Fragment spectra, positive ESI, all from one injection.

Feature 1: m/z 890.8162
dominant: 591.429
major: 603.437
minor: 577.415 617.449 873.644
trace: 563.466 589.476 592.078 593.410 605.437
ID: The ion is C56H108NO6+. A better scan would help confirm this. Much of the strong signal is not assigned to this ion. RT = 1695 s

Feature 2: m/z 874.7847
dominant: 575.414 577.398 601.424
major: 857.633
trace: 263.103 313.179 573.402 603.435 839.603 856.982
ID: Tentative composition C55H104NO6+. A better scan would help confirm this. Much of the strong signal is not assigned to this ion. RT = 1696 s

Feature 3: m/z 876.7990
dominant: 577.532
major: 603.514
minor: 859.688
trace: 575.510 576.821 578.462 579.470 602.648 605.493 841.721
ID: Tentative composition C55H106NO6+. RT = 1703 s

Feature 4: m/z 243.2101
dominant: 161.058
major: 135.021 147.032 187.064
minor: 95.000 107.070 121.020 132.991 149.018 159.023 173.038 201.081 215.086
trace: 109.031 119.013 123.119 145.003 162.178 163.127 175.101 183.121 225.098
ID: The ion is C18H27+. A better scan would help confirm this. Much of the strong signal is not assigned to this ion. RT = 1703 s

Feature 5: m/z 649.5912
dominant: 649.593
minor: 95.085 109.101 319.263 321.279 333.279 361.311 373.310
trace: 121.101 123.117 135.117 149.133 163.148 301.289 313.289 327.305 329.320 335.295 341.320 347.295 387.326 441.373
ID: Tentative composition C45H77O2+. (p = 0.77). RT = 1706 s.
Assigned peaks: 649.593: C45H77O2+ precursor; 441.373: C30H49O2+; 387.326: C26H43O2+; 373.310: C25H41O2+; 361.311: C24H41O2+; 347.295: C23H39O2+; 341.320: C25H41+; 335.295: C22H39O2+; 333.279: C22H37O2+; 329.320: C24H41+; 327.305: C24H39+; 321.279: C21H37O2+; 319.263: C21H35O2+; 313.289: C23H37+; 301.289: C22H37+; 163.148: C12H19+; 149.133: C11H17+; 135.117: C10H15+; 123.117: C9H15+; 121.101: C9H13+; 109.101: C8H13+; 95.085: C7H11+

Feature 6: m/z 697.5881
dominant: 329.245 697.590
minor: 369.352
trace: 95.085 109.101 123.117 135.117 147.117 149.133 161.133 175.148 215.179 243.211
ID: Likely formula C47H78O2 ([M+Na]+, ion C47H78NaO2+). Class: Steroids and steroid derivatives. (p = 0.95). RT = 1710 s.
Assigned peaks: 697.590: C47H78NaO2+ precursor; 369.352: C27H45+; 329.245: C20H34NaO2+

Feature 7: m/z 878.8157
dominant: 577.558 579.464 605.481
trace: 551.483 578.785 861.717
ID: Tentative composition C55H108NO6+. Much of the strong signal is not assigned to this ion. RT = 1713 s

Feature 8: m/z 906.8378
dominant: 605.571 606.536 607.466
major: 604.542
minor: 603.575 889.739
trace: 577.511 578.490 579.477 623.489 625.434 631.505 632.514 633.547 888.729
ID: The ion is C57H110NO6+. The selected precursor is its M+2 isotope peak. RT = 1713 s

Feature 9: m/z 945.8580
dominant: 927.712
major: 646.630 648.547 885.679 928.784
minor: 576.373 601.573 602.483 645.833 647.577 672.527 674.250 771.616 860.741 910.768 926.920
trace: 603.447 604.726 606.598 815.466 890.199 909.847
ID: Tentative composition C59H113N2O6+. Another ion of the same compound would help confirm this. Much of the strong signal is not assigned to this ion. RT = 1715 s

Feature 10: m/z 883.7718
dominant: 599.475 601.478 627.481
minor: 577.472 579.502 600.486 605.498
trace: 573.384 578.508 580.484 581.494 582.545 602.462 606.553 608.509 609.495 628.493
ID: The ion is C55H104NaO6+. A better scan would help confirm this. RT = 1716 s

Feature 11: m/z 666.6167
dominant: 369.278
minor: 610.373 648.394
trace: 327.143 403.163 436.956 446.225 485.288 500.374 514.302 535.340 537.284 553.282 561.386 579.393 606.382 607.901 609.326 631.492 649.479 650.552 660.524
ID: Tentatively the lipid CE 18:2 (C45H76O2, [M+NH4]+). A better scan would help confirm this. (p = 0.54). RT = 1718 s.
Assigned peaks: 369.278: C25H37O2+

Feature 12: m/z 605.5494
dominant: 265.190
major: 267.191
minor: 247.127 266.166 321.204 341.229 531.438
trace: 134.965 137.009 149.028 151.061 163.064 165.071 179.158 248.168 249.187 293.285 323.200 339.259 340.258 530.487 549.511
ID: Tentative composition C39H73O4+. RT = 1718 s

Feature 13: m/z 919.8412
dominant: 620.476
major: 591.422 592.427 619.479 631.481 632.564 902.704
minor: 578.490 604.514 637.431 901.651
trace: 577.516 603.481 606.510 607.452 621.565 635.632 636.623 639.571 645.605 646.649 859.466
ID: Tentative composition C57H111N2O6+. Another ion of the same compound would help confirm this. Much of the strong signal is not assigned to this ion. RT = 1720 s

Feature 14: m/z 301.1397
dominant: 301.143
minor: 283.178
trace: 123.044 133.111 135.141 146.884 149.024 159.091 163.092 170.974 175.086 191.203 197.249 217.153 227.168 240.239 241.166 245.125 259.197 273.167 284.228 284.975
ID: Small ions: 123.044 C7H7O2+. No formula scored well. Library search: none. RT = 1721 s

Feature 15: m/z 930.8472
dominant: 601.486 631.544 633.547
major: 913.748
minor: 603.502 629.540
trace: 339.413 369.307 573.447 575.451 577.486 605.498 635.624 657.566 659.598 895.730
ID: The ion is C59H112NO6+. Much of the strong signal is not assigned to this ion. RT = 1723 s

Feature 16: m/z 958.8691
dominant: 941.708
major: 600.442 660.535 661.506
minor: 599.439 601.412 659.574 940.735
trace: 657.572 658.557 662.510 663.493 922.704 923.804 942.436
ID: Tentative composition C61H114NO6+. The selected precursor is its M+2 isotope peak. RT = 1725 s

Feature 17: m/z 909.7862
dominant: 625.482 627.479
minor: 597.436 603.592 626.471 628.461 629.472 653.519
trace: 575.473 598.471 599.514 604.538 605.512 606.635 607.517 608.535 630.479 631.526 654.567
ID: The ion is C57H106NaO6+. A better scan would help confirm this. RT = 1726 s

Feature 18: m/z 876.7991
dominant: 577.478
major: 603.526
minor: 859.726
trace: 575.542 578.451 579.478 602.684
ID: The ion is C55H106NO6+. A better scan would help confirm this. RT = 1729 s

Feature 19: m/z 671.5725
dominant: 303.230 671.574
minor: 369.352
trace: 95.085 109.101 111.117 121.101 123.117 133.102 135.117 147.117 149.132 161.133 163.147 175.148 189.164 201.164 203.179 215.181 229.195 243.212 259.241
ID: Tentatively the lipid CE 18:2 (C45H76O2, [M+Na]+). (p = 0.58). RT = 1734 s.
Assigned peaks: 671.574: C45H76NaO2+ precursor; 369.352: C27H45+; 303.230: C18H32NaO2+; 161.133: C12H17+; 147.117: C11H15+; 135.117: C10H15+

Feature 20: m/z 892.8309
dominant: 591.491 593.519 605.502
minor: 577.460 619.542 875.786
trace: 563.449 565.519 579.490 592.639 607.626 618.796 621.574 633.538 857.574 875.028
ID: The ion is C56H110NO6+. Much of the strong signal is not assigned to this ion. RT = 1736 s

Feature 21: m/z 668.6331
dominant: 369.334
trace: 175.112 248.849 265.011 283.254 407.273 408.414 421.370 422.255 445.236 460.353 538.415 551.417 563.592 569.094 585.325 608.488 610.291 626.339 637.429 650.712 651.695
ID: The ion is C45H82NO2+. A better scan would help confirm this. Much of the strong signal is not assigned to this ion. RT = 1737 s

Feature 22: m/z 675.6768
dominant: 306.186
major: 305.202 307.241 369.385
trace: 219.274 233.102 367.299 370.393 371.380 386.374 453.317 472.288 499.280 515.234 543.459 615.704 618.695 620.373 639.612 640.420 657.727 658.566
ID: Tentative formulas, best first: C44H87N2O2+ 0.35. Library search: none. RT = 1737 s

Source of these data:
Sample origin: Homo sapiens
Instrument: LTQ Velos ETD
Sample: clinical group: undiagnosed disease network participant (proband or relative); method: LC-MS/MS lipidomics positive mode; material: blood plasma
Title: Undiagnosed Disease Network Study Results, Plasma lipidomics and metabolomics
